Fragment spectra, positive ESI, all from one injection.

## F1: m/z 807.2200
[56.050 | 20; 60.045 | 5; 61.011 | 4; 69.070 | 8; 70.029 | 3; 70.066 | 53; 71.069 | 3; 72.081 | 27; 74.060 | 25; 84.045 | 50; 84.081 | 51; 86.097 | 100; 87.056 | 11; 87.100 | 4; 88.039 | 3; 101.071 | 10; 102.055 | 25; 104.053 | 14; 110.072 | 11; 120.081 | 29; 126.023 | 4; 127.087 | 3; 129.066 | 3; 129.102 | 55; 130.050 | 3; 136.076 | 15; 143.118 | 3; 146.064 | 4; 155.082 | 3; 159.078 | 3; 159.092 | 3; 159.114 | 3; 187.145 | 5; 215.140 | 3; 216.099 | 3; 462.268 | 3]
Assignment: Small ions: 136.076 C8H10NO+, 129.102 C6H13N2O+, 120.081 C8H10N+, 110.072 C5H8N3+, 102.055 C4H8NO2+, 101.071 C4H9N2O+, 87.056 C3H7N2O+, 86.097 C5H12N+, 84.081 C5H10N+, 84.045 C4H6NO+, 74.060 C3H8NO+, 72.081 C4H10N+, 70.066 C4H8N+, 69.070 C5H9+, 56.050 C3H6N+. No confident formula. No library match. Observed at 4.2 min.

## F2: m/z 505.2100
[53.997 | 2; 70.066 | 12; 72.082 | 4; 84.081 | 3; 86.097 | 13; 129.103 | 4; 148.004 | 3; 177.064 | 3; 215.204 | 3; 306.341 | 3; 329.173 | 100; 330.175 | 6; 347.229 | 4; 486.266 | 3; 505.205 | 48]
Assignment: Small ions: 86.097 C5H12N+, 70.066 C4H8N+. No confident formula. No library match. Observed at 4.2 min.

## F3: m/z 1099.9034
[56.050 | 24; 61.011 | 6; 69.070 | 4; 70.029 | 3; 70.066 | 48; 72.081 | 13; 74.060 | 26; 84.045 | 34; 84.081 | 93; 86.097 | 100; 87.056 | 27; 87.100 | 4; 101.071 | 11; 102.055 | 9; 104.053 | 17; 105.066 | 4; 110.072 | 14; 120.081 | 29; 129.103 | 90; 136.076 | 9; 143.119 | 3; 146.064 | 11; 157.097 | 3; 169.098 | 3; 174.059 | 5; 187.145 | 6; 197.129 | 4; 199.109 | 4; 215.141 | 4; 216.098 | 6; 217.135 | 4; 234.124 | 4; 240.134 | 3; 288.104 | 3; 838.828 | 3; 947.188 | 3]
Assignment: Small ions: 136.076 C8H10NO+, 129.103 C6H13N2O+, 120.081 C8H10N+, 110.072 C5H8N3+, 102.055 C4H8NO2+, 101.071 C4H9N2O+, 87.056 C3H7N2O+, 86.097 C5H12N+, 84.081 C5H10N+, 84.045 C4H6NO+, 74.060 C3H8NO+, 72.081 C4H10N+, 70.066 C4H8N+, 56.050 C3H6N+. No confident formula. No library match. Observed at 4.3 min.

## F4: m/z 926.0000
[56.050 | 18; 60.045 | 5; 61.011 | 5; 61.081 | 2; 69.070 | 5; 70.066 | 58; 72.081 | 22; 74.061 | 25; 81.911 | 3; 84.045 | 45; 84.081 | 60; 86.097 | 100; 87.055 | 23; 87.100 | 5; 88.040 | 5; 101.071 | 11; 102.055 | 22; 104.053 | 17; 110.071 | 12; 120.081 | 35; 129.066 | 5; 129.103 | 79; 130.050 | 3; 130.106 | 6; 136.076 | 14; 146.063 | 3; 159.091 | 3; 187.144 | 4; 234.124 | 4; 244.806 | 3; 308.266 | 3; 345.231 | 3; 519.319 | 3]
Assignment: Small ions: 136.076 C8H10NO+, 129.103 C6H13N2O+, 120.081 C8H10N+, 110.071 C5H8N3+, 102.055 C4H8NO2+, 101.071 C4H9N2O+, 87.055 C3H7N2O+, 86.097 C5H12N+, 84.081 C5H10N+, 84.045 C4H6NO+, 74.061 C3H8NO+, 72.081 C4H10N+, 70.066 C4H8N+, 69.070 C5H9+, 60.045 C2H6NO+, 56.050 C3H6N+. No confident formula. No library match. Observed at 4.3 min.

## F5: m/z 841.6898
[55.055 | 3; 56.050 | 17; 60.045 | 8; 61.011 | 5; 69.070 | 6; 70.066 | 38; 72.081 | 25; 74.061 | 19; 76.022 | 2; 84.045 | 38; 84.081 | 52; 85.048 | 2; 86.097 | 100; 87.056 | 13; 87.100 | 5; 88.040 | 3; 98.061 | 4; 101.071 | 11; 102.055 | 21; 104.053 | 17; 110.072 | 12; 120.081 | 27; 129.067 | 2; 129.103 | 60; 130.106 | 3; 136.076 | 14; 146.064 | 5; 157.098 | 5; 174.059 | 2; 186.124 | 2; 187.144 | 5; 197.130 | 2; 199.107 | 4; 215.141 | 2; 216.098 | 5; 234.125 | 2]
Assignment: Small ions: 136.076 C8H10NO+, 129.103 C6H13N2O+, 120.081 C8H10N+, 110.072 C5H8N3+, 102.055 C4H8NO2+, 101.071 C4H9N2O+, 87.056 C3H7N2O+, 86.097 C5H12N+, 84.081 C5H10N+, 84.045 C4H6NO+, 74.061 C3H8NO+, 72.081 C4H10N+, 70.066 C4H8N+, 69.070 C5H9+, 60.045 C2H6NO+, 56.050 C3H6N+. No confident formula. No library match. Observed at 4.4 min.

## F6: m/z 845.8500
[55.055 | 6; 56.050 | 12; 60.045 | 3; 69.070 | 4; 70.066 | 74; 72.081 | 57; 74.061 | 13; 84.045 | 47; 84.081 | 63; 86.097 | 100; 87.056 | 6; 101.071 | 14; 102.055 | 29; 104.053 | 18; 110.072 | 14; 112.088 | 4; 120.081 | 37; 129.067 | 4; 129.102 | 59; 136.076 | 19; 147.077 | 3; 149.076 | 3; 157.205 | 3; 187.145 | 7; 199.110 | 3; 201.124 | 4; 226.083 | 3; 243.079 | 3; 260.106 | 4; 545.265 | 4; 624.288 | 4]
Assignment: Small ions: 136.076 C8H10NO+, 129.102 C6H13N2O+, 120.081 C8H10N+, 110.072 C5H8N3+, 102.055 C4H8NO2+, 101.071 C4H9N2O+, 87.056 C3H7N2O+, 86.097 C5H12N+, 84.081 C5H10N+, 84.045 C4H6NO+, 74.061 C3H8NO+, 72.081 C4H10N+, 70.066 C4H8N+, 56.050 C3H6N+, 55.055 C4H7+. No confident formula. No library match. Observed at 4.6 min.

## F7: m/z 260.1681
[55.018 | 4 "C3H3O+"; 55.055 | 6 "C4H7+"; 58.996 | 15 "C2H3S+"; 67.055 | 16 "C5H7+"; 69.070 | 26 "C5H9+"; 76.022 | 21 "C2H6NS+"; 81.070 | 53 "C6H9+"; 83.086 | 31 "C6H11+"; 86.990 | 21 "C3H3OS+"; 87.027 | 58 "C4H7S+"; 88.039 | 6 "C3H6NO2+"; 93.070 | 4; 95.086 | 57 "C7H11+"; 97.101 | 18 "C7H13+"; 101.042 | 23 "C5H9S+"; 105.001 | 15 "C3H5O2S+"; 116.053 | 14 "C5H10NS+"; 118.148 | 4; 137.133 | 5 "C10H17+"; 156.175 | 90 "C10H22N+"; 171.120 | 4 "C10H19S+ loss of C3H7NO2"; 172.953 | 4; 180.174 | 4; 197.136 | 5 "C12H21S+ loss of CH5NO2"; 214.163 | 57 "C12H24NS+ loss of CH2O2"; 237.909 | 5; 243.142 | 97 "C13H23O2S+ loss of NH3"; 251.180 | 4; 260.168 | 100 "C13H26NO2S+ precursor"]
Assignment: Tentatively 2-nonyl-1,3-thiazolidine-4-carboxylic acid, CCCCCCCCCC1NC(C(=O)O)CS1 (C13H25NO2S, [M+H]+). Likely class: Carboxylic acids and derivatives. Observed at 4.7 min.
Possible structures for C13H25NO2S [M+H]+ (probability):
- 2-nonyl-1,3-thiazolidine-4-carboxylic acid, CCCCCCCCCC1NC(C(=O)O)CS1 (0.58)
- not listed (0.42)

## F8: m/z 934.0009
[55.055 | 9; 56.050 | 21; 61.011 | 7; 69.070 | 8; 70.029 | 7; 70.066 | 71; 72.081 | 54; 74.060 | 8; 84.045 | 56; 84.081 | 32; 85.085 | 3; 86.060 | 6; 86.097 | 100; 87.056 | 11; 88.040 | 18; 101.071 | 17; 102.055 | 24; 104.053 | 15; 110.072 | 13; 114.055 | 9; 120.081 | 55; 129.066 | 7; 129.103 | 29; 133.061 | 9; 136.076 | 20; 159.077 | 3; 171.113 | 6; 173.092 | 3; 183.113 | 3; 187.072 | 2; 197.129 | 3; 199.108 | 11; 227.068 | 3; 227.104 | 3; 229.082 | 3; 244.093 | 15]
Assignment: Small ions: 171.113 C8H15N2O2+, 136.076 C8H10NO+, 129.103 C6H13N2O+, 129.066 C5H9N2O2+, 120.081 C8H10N+, 114.055 C5H8NO2+, 110.072 C5H8N3+, 102.055 C4H8NO2+, 101.071 C4H9N2O+, 88.040 C3H6NO2+, 87.056 C3H7N2O+, 86.097 C5H12N+, 86.060 C4H8NO+, 84.081 C5H10N+, 84.045 C4H6NO+, 74.060 C3H8NO+, 72.081 C4H10N+, 70.066 C4H8N+, 70.029 C3H4NO+, 69.070 C5H9+, 56.050 C3H6N+, 55.055 C4H7+. No confident formula. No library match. Observed at 4.9 min.

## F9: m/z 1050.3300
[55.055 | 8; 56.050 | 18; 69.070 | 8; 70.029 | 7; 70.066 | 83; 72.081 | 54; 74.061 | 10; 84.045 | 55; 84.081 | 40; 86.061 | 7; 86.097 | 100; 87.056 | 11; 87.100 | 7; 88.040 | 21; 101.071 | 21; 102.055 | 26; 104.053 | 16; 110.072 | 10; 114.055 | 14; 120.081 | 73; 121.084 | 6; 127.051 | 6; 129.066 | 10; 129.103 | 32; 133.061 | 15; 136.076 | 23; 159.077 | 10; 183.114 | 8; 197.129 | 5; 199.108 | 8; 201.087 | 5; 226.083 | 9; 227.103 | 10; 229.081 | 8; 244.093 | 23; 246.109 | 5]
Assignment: Small ions: 159.077 C6H11N2O3+, 136.076 C8H10NO+, 129.103 C6H13N2O+, 129.066 C5H9N2O2+, 127.051 C5H7N2O2+, 120.081 C8H10N+, 114.055 C5H8NO2+, 110.072 C5H8N3+, 102.055 C4H8NO2+, 101.071 C4H9N2O+, 88.040 C3H6NO2+, 87.056 C3H7N2O+, 86.097 C5H12N+, 86.061 C4H8NO+, 84.081 C5H10N+, 84.045 C4H6NO+, 74.061 C3H8NO+, 72.081 C4H10N+, 70.066 C4H8N+, 70.029 C3H4NO+, 69.070 C5H9+, 56.050 C3H6N+, 55.055 C4H7+. No confident formula. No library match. Observed at 4.9 min.

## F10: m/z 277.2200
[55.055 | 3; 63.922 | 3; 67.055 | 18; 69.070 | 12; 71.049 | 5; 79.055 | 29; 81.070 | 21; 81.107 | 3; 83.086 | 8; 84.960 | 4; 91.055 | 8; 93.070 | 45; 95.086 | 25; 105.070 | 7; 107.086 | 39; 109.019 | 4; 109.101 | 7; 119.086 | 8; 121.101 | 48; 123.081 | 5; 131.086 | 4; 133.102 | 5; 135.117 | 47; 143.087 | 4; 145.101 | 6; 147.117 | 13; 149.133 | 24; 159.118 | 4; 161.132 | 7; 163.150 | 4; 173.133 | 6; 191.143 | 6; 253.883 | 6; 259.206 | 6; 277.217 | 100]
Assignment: Small ions: 71.049 C4H7O+, 69.070 C5H9+, 67.055 C5H7+, 55.055 C4H7+. Ranked ion formulas (unconfirmed): C15H33O2S+ 0.36. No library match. Observed at 5.2 min.

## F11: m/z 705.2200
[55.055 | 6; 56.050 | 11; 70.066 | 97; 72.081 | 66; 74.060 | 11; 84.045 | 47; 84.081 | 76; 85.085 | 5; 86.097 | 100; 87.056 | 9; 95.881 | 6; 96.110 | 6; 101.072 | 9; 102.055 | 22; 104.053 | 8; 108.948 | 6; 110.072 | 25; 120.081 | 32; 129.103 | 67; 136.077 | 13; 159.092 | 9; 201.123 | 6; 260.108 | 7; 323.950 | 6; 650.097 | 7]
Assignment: Small ions: 159.092 C10H11N2+, 136.077 C8H10NO+, 129.103 C6H13N2O+, 120.081 C8H10N+, 110.072 C5H8N3+, 102.055 C4H8NO2+, 101.072 C4H9N2O+, 87.056 C3H7N2O+, 86.097 C5H12N+, 84.081 C5H10N+, 84.045 C4H6NO+, 74.060 C3H8NO+, 72.081 C4H10N+, 70.066 C4H8N+, 56.050 C3H6N+, 55.055 C4H7+. Ranked ion formulas (unconfirmed): C38H33N4O10+ 0.10. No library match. Observed at 5.2 min.

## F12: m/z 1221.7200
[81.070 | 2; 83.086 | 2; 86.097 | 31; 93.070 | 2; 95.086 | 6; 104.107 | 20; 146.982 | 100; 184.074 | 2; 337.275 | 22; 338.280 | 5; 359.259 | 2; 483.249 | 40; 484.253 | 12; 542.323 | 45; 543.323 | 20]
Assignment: Small ions: 104.107 C5H14NO+, 95.086 C7H11+, 86.097 C5H12N+. No confident formula. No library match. Observed at 5.9 min.

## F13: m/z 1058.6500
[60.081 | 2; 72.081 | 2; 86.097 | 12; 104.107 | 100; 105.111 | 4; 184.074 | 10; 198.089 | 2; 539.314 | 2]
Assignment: Small ions: 104.107 C5H14NO+, 86.097 C5H12N+. No confident formula. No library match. Observed at 6.0 min.

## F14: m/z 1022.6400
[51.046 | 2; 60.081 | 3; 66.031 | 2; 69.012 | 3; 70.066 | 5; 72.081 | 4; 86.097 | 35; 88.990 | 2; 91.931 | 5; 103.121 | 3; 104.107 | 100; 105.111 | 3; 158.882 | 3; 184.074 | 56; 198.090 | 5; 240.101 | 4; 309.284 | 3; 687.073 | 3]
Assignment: Small ions: 104.107 C5H14NO+, 86.097 C5H12N+. No confident formula. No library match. Observed at 6.1 min.

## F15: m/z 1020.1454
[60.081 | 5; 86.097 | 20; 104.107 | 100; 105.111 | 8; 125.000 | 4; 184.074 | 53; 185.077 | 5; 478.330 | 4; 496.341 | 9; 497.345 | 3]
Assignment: Small ions: 104.107 C5H14NO+, 86.097 C5H12N+. No confident formula. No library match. Observed at 6.2 min.

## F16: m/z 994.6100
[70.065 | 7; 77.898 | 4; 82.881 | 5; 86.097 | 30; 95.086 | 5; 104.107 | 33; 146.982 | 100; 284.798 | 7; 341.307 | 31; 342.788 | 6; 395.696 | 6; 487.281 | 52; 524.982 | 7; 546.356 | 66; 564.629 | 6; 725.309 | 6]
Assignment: Small ions: 104.107 C5H14NO+, 95.086 C7H11+, 86.097 C5H12N+, 70.065 C4H8N+. No confident formula. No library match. Observed at 6.7 min.

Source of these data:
Sample origin: Mus musculus
Mass spectrometer: Q Exactive
Study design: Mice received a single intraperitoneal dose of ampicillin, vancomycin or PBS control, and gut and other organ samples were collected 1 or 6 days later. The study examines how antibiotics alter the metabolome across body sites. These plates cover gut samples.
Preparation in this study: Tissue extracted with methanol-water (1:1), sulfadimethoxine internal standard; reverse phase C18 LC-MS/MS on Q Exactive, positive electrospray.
Extract: methanol-water (1:1)
Material: duodenum
Method: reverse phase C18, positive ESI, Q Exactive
Title: ABX 3D Mouse Plates 1-16
